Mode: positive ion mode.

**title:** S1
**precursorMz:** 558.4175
558.417 | 100 "C27H60NO10+ precursor"
541.391 | 35 "C27H57O10+"
516.330 | 19
175.131 | 17 "C9H19O3+"
233.173 | 9 "C12H25O4+"
59.051 | 8
291.214 | 6 "C15H31O5+"
488.296 | 6
117.091 | 3 "C6H13O2+"
143.118 | 3
144.174 | 3
349.259 | 2
247.077 | 2
144.120 | 1
498.198 | 1
465.336 | 1
415.208 | 1
-> Tentatively PPG (9), CC(O)COC(C)COC(C)COC(C)COC(C)COC(C)COC(C)COC(C)COC(C)CO (C27H56O10, [M+NH4]+). Estimated probability 0.55. RT 0.6 min.
Structure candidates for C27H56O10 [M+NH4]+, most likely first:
- 55% PPG (9), CC(O)COC(C)COC(C)COC(C)COC(C)COC(C)COC(C)COC(C)COC(C)CO
- 45% none of these

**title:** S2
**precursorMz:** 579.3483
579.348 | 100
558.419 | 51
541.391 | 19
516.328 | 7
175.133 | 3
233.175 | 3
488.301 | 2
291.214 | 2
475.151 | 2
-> Tentative composition C27H56KO10+. Another ion of the same compound would help confirm this. RT 0.6 min.

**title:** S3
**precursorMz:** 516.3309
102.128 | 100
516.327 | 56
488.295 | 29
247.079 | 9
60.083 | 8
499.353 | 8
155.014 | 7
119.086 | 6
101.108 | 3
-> Small ions: 119.086 C9H11+, 102.128 C6H16N+. RT 0.6 min.

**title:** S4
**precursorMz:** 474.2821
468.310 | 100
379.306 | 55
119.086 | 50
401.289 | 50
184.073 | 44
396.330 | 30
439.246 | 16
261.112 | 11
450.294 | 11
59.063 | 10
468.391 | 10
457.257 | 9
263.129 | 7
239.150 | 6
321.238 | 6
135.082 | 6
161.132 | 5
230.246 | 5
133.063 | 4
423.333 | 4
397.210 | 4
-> Precursor loses H2O + NH3 to 439.246. Small ions: 161.132 C12H17+, 119.086 C9H11+. RT 1.1 min.

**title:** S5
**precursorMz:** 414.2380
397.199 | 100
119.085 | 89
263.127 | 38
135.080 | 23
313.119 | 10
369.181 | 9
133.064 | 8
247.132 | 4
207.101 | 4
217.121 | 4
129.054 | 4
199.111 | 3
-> Ranked ion formulas (unconfirmed): C23H32N3O4+, score 0.34. Small ions: 119.085 C9H11+. RT 0.9 min.

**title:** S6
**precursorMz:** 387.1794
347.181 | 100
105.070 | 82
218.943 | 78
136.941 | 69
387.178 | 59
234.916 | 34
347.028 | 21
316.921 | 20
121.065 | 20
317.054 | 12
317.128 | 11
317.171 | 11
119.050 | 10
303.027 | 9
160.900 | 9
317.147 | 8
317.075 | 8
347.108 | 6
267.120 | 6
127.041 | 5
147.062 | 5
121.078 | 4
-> Composition C22H27O6+; not identified further. Much of the strong signal is not assigned to this ion. RT 0.5 min.

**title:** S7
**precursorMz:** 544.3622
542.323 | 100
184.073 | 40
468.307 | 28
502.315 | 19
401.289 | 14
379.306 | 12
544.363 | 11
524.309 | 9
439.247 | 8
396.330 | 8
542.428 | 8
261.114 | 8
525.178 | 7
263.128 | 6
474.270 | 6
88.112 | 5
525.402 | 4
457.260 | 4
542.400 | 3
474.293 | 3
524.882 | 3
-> Precursor loses C3H6 to 502.315. Small ions: 88.112 C5H14N+. RT 1.1 min.

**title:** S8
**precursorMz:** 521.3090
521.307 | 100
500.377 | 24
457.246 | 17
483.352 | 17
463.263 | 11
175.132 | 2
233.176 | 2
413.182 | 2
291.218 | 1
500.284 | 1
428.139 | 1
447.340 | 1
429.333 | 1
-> Tentative composition C24H50KO9+. RT 0.5 min.

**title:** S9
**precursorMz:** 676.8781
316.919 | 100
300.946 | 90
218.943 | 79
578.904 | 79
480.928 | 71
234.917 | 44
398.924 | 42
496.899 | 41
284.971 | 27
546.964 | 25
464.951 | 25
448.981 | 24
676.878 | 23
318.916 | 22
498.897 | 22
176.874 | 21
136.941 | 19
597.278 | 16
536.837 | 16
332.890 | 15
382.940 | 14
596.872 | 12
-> Reads as inorganic or metal-containing ion. Estimated probability 0.80. RT 0.5 min.

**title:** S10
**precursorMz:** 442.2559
442.258 | 100 "C26H36NO5+ precursor"
119.085 | 47 "C9H11+"
397.199 | 26 "C24H29O5+"
263.128 | 14 "C15H19O4+"
271.206 | 10 "C19H27O+"
135.080 | 9 "C9H11O+"
349.236 | 8 "C21H33O4+"
331.226 | 7 "C21H31O3+"
147.080 | 4 "C10H11O+"
425.330 | 4
133.064 | 4 "C9H9O+"
201.164 | 3 "C15H21+"
159.116 | 2 "C12H15+"
261.184 | 2 "C17H25O2+"
187.110 | 2 "C13H15O+"
217.122 | 2 "C14H17O2+"
199.110 | 2
247.133 | 2
253.195 | 2
215.141 | 2
207.100 | 2
243.211 | 2
-> Tentative composition C26H36NO5+. Estimated probability 0.56. RT 1.0 min.

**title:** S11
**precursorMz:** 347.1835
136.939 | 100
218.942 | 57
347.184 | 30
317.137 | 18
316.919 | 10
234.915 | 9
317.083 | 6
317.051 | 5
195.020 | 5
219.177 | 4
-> Tentative composition C20H27O5+. Possibly formed in the source. Much of the strong signal is not assigned to this ion. RT 0.5 min.

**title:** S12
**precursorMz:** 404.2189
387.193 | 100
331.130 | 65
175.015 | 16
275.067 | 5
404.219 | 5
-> Reads as metal adduct ion. Estimated probability 0.57. RT 0.8 min.

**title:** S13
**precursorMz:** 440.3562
440.357 | 100 "C22H50NO7+ precursor"
423.331 | 93 "C22H47O7+"
283.175 | 16 "C12H27O7+"
133.086 | 13 "C6H13O3+"
424.362 | 9
371.219 | 9
177.111 | 7 "C8H17O4+"
89.060 | 4 "C4H9O2+"
229.216 | 4
424.159 | 3
379.304 | 3
-> [M+NH4]+ of C22H46O7; a weak lead is CCCCCCCCCCOCCOCCOCCOCCOCCOCCO or something close to it. Estimated probability 0.58. RT 1.0 min.
Structure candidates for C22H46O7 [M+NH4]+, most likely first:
- 58% CCCCCCCCCCOCCOCCOCCOCCOCCOCCO
- 5% CC(C)CCCCCCCOCCOCCOCCOCCOCCOCCO
- 3% CCCCCC(CCC)COCCOCCOCCOCCOCCOCCO
- 34% none of these

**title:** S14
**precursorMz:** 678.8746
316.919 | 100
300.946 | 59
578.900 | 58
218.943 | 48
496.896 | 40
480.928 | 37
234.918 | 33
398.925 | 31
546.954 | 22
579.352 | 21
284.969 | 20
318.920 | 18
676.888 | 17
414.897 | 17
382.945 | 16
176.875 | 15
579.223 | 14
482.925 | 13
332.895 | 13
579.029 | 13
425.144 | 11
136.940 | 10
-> Reads as inorganic or metal-containing ion. Estimated probability 0.80. RT 0.5 min.

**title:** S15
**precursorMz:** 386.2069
369.182 | 100 "C19H30O5P+"
313.120 | 91 "C15H22O5P+"
386.208 | 11 "C19H33NO5P+ precursor"
257.057 | 8 "C11H14O5P+"
175.015 | 4
83.050 | 4
-> Tentative composition C19H33NO5P+. Estimated probability 0.57. RT 0.8 min.

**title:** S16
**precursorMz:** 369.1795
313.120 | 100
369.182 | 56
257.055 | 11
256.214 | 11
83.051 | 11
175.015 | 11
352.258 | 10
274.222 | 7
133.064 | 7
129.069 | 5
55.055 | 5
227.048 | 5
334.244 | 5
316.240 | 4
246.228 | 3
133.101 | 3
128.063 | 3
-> Composition C21H25N2O4+; not identified further. A better scan would help confirm this. RT 0.8 min.

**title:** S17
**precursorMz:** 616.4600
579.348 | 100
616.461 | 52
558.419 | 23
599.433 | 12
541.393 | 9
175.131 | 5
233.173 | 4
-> Tentative composition C30H66NO11+. A better scan would help confirm this. Much of the strong signal is not assigned to this ion. RT 0.6 min.

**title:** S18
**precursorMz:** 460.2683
460.269 | 100 "C26H38NO6+ precursor"
415.211 | 80 "C24H31O6+"
119.086 | 56 "C9H11+"
437.193 | 26
135.080 | 18 "C9H11O+"
281.138 | 11 "C15H21O5+"
-> Tentative composition C26H38NO6+. Estimated probability 0.59. RT 0.7 min.

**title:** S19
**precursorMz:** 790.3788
502.315 | 100 "C29H44NO6+"
473.264 | 26 "C31H37O4+"
460.267 | 10 "C26H38NO6+"
415.210 | 7 "C24H31O6+"
387.180 | 4 "C22H27O6+"
-> Tentative composition C44H56NO12+. Another ion of the same compound would help confirm this. Estimated probability 0.62. RT 0.6 min.

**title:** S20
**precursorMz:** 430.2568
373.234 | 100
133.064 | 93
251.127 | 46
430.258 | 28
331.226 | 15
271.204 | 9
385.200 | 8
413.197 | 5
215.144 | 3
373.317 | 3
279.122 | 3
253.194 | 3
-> Ranked ion formulas (unconfirmed): C25H36NO5+, score 0.53. Under C25H36NO5+: peaks explained: 385.200 C23H29O5+, 373.234 C23H33O4+, 331.226 C21H31O3+, 271.204 C19H27O+, 251.127 C14H19O4+, 133.064 C9H9O+. RT 1.0 min.

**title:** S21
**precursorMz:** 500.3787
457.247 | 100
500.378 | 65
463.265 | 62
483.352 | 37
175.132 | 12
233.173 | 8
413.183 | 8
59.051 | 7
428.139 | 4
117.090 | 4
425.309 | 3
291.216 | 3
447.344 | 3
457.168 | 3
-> Tentative composition C24H54NO9+. A better scan would help confirm this. Much of the strong signal is not assigned to this ion. RT 0.5 min.

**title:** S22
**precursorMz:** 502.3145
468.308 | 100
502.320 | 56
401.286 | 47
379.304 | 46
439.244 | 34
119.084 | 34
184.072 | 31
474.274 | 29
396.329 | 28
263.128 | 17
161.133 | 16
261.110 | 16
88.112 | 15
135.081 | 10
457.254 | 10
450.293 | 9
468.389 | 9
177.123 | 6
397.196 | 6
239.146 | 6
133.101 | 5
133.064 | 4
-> Small ions: 161.133 C12H17+, 133.101 C10H13+, 88.112 C5H14N+. RT 1.1 min.

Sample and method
Organism: Homo sapiens
Material: plasma
Data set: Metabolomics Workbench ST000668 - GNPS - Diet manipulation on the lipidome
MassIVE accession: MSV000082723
